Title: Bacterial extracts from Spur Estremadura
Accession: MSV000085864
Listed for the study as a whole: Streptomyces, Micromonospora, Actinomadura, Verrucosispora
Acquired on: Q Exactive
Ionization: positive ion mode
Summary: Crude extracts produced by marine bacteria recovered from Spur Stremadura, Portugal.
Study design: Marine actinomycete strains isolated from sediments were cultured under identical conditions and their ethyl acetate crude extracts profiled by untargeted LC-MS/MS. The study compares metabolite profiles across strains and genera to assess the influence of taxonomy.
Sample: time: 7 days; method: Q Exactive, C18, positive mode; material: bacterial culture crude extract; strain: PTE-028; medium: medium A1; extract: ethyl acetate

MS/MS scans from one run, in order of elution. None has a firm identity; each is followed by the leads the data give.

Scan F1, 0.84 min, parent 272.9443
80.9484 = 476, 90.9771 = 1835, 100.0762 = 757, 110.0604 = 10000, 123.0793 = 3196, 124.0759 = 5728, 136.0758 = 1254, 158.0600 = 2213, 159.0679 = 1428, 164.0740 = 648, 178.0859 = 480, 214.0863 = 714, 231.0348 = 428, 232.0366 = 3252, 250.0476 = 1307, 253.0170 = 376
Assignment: Reads as inorganic or metal-containing ion. This scan alone may not settle the call.

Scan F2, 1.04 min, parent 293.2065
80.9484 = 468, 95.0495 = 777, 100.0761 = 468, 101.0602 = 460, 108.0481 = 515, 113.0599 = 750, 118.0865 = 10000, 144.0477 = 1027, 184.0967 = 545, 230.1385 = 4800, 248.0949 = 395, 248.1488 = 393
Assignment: Ranked ion formulas (unconfirmed): C13H29N2O5+, score 0.57. Under C13H29N2O5+: assigned ions: 230.1385 C11H20NO4+, 118.0865 C5H12NO2+, 113.0599 C6H9O2+, 101.0602 C5H9O2+, 100.0761 C5H10NO+, 95.0495 C6H7O+.

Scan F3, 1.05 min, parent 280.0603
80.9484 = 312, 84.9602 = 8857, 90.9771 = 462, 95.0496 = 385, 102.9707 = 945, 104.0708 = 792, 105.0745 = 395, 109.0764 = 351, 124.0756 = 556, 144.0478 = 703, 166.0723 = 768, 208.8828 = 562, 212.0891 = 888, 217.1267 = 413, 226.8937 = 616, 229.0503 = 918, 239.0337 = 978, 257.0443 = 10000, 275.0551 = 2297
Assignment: Probably not a sample metabolite as such: calcium adduct ion, CaC10H14N3O4+.

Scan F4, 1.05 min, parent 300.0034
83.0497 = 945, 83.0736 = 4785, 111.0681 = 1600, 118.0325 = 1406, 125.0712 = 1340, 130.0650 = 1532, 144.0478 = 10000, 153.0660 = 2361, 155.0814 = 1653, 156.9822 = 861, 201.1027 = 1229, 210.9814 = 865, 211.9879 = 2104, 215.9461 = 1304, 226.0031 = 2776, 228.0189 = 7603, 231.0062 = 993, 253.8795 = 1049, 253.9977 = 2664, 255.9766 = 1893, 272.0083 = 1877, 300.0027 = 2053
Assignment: Probably not a sample metabolite as such: iron adduct ion, FeC9H12N2O6+. This scan alone may not settle the call.

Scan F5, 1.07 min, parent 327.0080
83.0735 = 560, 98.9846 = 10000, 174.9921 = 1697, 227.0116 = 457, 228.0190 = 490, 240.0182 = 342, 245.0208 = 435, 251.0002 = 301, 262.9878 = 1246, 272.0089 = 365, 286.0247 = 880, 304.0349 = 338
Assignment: Ion formula probably C9H19Cl3O4P+.

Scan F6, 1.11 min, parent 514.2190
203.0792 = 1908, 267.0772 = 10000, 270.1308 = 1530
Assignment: Ranked ion formulas (unconfirmed): C26H32N3O8+, score 0.10.

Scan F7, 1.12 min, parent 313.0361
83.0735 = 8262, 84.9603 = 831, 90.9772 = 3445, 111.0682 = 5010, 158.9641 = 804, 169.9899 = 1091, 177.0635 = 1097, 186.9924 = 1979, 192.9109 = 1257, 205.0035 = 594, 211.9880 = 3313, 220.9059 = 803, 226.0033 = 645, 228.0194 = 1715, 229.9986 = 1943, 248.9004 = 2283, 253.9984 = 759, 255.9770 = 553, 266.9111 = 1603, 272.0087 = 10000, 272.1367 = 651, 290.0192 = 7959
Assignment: Probably not a sample metabolite as such: iron adduct ion, FeC7H18N4O4Cl+.

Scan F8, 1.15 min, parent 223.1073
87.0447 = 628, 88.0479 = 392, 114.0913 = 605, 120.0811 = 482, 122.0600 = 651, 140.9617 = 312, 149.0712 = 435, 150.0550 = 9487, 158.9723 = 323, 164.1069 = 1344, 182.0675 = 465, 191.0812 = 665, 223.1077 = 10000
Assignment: Likely formula C11H14N2O3 ([M+H]+, ion C11H15N2O3+).
Peaks: 223.1077: C11H15N2O3+ (precursor); 191.0812: C10H11N2O2+ loss of CH4O; 164.1069: C10H14NO+ loss of CHNO2; 150.0550: C8H8NO2+ loss of C3H7NO; 149.0712: C8H9N2O+ loss of C3H6O2; 122.0600: C7H8NO+ loss of C4H7NO2; 120.0811: C8H10N+ loss of C3H5NO3; 114.0913: C6H12NO+ loss of C5H3NO2; 87.0447: C4H7O2+ loss of C7H8N2O

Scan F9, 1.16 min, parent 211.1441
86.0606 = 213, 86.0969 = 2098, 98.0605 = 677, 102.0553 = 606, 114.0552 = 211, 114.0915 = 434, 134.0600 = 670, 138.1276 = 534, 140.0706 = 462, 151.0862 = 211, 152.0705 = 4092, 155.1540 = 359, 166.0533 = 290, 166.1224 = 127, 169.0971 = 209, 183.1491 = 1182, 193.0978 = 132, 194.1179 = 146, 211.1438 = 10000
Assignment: Tentatively Cyclo(proline-leucine), CC(C)CC1NC(=O)C2CCCN2C1=O or a related isomer (C11H18N2O2, [M+H]+). Likely class: Carboxylic acids and derivatives.
Possible structures for C11H18N2O2 [M+H]+ (probability): Cyclo(proline-leucine), CC(C)CC1NC(=O)C2CCCN2C1=O (0.35); not listed (0.65)
Peaks: 211.1438: C11H19N2O2+ (precursor); 183.1491: C10H19N2O+ loss of CO; 169.0971: C8H13N2O2+ loss of C3H6; 155.1540: C9H19N2+ loss of C2O2; 152.0705: C8H10NO2+ loss of C3H9N; 151.0862: C8H11N2O+ loss of C3H8O; 140.0706: C7H10NO2+ loss of C4H9N; 138.1276: C9H16N+ loss of C2H3NO2; 134.0600: C8H8NO+ loss of C3H11NO; 114.0915: C6H12NO+ loss of C5H7NO; 114.0552: C5H8NO2+ loss of C6H11N; 102.0553: C4H8NO2+ loss of C7H11N; 98.0605: C5H8NO+ loss of C6H11NO; 86.0969: C5H12N+ loss of C6H7NO2; 86.0606: C4H8NO+ loss of C7H11NO

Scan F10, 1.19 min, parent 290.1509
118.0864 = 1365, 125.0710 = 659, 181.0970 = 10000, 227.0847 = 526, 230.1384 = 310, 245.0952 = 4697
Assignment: Likely formula C15H19N3O3 ([M+H]+, ion C15H20N3O3+).
Peaks: 181.0970: C9H13N2O2+ loss of C6H7NO; 125.0710: C6H9N2O+ loss of C9H11NO2; 118.0864: C5H12NO2+ loss of C10H8N2O

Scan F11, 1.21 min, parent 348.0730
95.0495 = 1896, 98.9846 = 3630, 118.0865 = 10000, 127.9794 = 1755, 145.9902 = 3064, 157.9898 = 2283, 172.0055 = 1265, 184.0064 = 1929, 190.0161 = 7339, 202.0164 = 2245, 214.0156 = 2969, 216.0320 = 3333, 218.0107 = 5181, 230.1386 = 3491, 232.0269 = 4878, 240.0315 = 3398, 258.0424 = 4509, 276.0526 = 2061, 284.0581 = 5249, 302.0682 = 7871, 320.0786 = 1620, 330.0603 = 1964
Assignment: Probably not a sample metabolite as such: iron adduct ion, FeC12H22NO7+.

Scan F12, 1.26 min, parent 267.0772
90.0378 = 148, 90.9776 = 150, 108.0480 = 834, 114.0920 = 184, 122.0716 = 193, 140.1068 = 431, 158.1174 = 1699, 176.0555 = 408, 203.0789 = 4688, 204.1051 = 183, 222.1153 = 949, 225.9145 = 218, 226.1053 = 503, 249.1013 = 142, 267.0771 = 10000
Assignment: Ion formula probably C10H16N2NaO3S+.
Possible structures for C10H16N2O3S [M+Na]+ (probability): Cyclo(L-Pro-OMet), C[S+]([O-])CCC1NC(=O)C2CCCN2C1=O (0.21); not listed (0.79)
Peaks: 267.0771: C10H16N2NaO3S+ (precursor); 203.0789: C9H12N2NaO2+ loss of CH4OS; 158.1174: C8H16NO2+ loss of C2NNaOS; 140.1068: C8H14NO+ loss of C2H2NNaO2S; 108.0480: C3H10NOS+ loss of C7H6NNaO2

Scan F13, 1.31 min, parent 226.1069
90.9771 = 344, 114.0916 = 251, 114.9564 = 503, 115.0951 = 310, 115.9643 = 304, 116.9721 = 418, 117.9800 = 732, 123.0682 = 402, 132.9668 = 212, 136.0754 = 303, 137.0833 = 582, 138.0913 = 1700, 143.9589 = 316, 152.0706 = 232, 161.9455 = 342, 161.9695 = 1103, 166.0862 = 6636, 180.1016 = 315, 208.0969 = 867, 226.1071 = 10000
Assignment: Likely formula C11H15NO4 ([M+H]+, ion C11H16NO4+).
Peaks: 226.1071: C11H16NO4+ (precursor); 208.0969: C11H14NO3+ loss of H2O; 180.1016: C10H14NO2+ loss of CH2O2; 166.0862: C9H12NO2+ loss of C2H4O2; 138.0913: C8H12NO+ loss of C3H4O3; 136.0754: C8H10NO+ loss of C3H6O3

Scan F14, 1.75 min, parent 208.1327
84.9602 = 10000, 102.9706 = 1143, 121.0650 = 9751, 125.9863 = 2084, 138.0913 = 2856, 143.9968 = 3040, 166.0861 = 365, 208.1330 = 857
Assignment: Composition C12H18NO2+; not identified further. Some main peaks are unassigned, so the spectrum may be mixed.

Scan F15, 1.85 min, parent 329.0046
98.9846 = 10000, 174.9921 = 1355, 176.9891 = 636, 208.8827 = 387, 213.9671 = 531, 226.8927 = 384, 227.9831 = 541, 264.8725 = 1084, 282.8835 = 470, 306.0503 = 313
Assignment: Reads as inorganic or metal-containing ion.
